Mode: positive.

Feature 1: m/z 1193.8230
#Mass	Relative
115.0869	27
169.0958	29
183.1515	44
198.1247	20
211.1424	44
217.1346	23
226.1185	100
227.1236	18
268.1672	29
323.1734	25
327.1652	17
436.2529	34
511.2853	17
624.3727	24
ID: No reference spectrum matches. Formula: undetermined. By mass alone: 115.0869 C5H11N2O+. RT = 5.0 min

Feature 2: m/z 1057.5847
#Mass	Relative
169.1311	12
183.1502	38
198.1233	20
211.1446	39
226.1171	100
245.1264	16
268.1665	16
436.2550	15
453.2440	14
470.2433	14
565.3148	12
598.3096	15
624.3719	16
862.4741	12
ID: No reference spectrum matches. Formula: undetermined. RT = 4.9 min

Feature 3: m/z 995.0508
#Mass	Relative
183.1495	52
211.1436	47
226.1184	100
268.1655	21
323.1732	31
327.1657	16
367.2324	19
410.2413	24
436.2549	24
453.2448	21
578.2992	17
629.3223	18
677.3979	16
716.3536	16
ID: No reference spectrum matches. Formula: undetermined. RT = 5.0 min

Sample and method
Sample origin: Homo sapiens
Acquired on: maXis
Method: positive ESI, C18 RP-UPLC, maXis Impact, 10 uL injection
Material: breast milk
Clinical group: healthy
Extract: methanol-water (4:1)
Tags: breast milk, GNPS, SEED CMI
